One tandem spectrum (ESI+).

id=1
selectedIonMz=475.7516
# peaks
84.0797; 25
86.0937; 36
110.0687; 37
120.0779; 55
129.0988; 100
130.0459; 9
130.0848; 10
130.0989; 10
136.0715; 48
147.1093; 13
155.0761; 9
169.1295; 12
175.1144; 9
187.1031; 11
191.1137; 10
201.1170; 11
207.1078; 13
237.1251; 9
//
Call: Small ions: 84.0797 C5H10N+. Often a marker: 84.0797 (lysine or pipecolate immonium); isomers are possible. RT 3.0 min.

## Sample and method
Organism: Solanum tuberosum
Mass spectrometer: maXis
Preparation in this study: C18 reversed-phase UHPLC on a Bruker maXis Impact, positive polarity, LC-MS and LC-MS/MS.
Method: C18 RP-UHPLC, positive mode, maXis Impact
Study: Food potato 2018
Tags: Food, potato
Repository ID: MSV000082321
